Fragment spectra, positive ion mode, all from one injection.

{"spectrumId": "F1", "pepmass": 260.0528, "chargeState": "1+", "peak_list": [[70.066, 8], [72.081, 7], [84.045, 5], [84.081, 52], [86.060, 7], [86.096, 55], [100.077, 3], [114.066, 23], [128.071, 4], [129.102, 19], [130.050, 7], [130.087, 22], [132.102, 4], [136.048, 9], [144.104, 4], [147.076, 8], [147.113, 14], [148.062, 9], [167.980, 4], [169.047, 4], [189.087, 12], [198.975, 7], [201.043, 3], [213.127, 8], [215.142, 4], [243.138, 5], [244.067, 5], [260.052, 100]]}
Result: Tentatively N-acetylglucosamine, CC(=O)NC1C(O)OC(CO)C(O)C1O or a related isomer (C8H15NO6, [M+K]+). This ion alone may not settle the call. Elutes at 20 s.
Assigned peaks: 70.066 C4H8N+ | 72.081 C4H10N+ | 84.045 C4H6NO+ | 84.081 C5H10N+ | 86.060 C4H8NO+ | 86.096 C5H12N+ | 100.077 C5H10NO+ | 128.071 C6H10NO2+ | 130.050 C5H8NO3+ | 130.087 C6H12NO2+ | 132.102 C6H14NO2+ | 260.052 C8H15KNO6+ precursor

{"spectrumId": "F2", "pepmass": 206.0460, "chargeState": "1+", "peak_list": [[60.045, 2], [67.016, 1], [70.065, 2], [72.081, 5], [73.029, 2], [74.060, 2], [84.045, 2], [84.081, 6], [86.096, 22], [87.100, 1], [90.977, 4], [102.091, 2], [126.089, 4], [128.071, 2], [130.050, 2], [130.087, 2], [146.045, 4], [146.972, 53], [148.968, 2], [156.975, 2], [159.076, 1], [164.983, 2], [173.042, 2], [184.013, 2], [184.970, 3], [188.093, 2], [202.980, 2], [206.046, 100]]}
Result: [M+Na]+ of C5H13NO4S; best candidate, uncertain: choline sulfate, C[N+](C)(C)CCOS(=O)(=O)[O-]. Elutes at 20 s.
Assigned peaks: 60.045 C2H6NO+ | 72.081 C4H10N+ | 84.081 C5H10N+ | 86.096 C5H12N+ | 126.089 C5H13NNaO+ (SO3 lost) | 146.972 C2H4NaO4S+ (C3H9N lost) | 206.046 C5H13NNaO4S+ precursor
Possible structures (probability): choline sulfate, C[N+](C)(C)CCOS(=O)(=O)[O-] as [M+Na]+ 57% | (2-hydroxy-2-sulfoethyl)-trimethylazanium, C[N+](C)(C)CC(O)S(=O)(=O)O as [M+Na]+ 4% | other 39%

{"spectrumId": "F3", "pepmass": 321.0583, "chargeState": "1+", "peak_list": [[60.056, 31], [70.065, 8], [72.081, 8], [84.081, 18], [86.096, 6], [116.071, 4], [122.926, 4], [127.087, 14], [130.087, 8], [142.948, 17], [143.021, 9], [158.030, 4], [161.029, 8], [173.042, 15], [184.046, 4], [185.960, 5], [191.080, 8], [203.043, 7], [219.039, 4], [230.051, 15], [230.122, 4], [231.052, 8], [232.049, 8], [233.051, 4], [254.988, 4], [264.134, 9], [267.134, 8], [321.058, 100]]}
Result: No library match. No confident formula. Fragments with one fitting formula: 116.071 C5H10NO2+, 86.096 C5H12N+, 84.081 C5H10N+, 72.081 C4H10N+, 70.065 C4H8N+. Possible markers: 86.096 (leucine or isoleucine immonium), 84.081 (lysine or pipecolate immonium), 70.065 (proline immonium). Elutes at 20 s.

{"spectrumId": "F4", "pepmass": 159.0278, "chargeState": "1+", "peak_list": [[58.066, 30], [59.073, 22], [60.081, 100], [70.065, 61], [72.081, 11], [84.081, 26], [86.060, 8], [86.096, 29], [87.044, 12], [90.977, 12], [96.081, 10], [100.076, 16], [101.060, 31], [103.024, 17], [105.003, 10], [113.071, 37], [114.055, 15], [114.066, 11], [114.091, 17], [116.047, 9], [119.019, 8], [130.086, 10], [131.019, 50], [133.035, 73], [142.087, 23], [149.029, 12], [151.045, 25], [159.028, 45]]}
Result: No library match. No confident formula. Fragments with one fitting formula: 87.044 C4H7O2+. Elutes at 21 s.

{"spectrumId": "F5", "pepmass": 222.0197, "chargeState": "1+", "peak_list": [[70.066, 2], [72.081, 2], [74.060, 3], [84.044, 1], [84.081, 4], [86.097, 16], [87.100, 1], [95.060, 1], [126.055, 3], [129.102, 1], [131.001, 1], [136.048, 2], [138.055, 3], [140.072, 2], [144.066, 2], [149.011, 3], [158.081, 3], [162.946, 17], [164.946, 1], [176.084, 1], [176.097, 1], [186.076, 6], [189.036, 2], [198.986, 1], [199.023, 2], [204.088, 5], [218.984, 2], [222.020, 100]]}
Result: Best ion formula, uncertain: C5H13KNO4S+. Elutes at 21 s.
Assigned peaks: 70.066 C4H8N+ | 72.081 C4H10N+ | 74.060 C3H8NO+ | 84.044 C4H6NO+ | 84.081 C5H10N+ | 86.097 C5H12N+ | 162.946 C2H4KO4S+ (C3H9N lost) | 222.020 C5H13KNO4S+ precursor
Possible structures for C5H13NO4S [M+K]+ (probability): choline sulfate, C[N+](C)(C)CCOS(=O)(=O)[O-] 47% | other 53%

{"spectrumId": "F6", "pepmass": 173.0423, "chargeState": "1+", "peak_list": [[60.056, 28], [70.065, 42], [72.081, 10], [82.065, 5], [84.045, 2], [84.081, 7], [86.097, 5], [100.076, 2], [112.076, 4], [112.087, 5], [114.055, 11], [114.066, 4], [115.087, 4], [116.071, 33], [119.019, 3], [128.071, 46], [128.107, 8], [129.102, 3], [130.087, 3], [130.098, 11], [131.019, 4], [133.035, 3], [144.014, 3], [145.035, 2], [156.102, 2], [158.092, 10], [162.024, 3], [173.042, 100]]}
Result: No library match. No confident formula. Elutes at 21 s.

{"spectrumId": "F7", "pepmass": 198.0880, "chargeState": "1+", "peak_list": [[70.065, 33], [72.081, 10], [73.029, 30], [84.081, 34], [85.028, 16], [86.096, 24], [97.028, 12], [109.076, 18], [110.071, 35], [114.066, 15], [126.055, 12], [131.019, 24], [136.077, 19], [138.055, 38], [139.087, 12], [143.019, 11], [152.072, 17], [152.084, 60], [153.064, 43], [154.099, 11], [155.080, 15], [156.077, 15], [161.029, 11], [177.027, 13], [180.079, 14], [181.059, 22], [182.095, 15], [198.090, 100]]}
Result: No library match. No confident formula. Precursor loses C2H2O to 156.077, CO2 to 154.099, CH2O2 to 152.084. Fragments with one fitting formula: 152.072 C8H10NO2+, 109.076 C6H9N2+, 86.096 C5H12N+, 85.028 C4H5O2+, 84.081 C5H10N+, 73.029 C3H5O2+, 72.081 C4H10N+, 70.065 C4H8N+. Possible markers: 86.096 (leucine or isoleucine immonium), 84.081 (lysine or pipecolate immonium), 70.065 (proline immonium). Elutes at 21 s.

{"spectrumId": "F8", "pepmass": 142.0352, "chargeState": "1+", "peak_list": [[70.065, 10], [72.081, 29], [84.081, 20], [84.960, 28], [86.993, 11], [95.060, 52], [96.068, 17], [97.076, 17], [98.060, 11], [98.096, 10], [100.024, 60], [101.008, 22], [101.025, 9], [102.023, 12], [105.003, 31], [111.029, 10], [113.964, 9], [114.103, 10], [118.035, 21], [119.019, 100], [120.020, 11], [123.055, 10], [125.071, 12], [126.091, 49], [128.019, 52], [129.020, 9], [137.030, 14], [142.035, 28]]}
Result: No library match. No confident formula. Precursor loses C2H2O to 100.024. Elutes at 22 s.

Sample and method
Source: Mus musculus
Instrument: Q-Exactive
Study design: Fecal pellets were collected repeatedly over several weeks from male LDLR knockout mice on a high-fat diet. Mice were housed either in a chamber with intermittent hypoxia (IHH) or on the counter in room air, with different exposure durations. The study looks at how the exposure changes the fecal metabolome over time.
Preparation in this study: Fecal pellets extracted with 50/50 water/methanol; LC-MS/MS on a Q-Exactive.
Cage: 10
Treatment: intermittent hypoxia (IHH)
Time: collection 1
Latitude and longitude as deposited: 32.84 N, 117.26 W
Extract: 50/50 water/methanol
Material: feces
Dose: 4 weeks
Genotype: LDLR knockout
Setting: In chamber
Medium: high-fat diet
Project: Mouse Fecal Metabolites
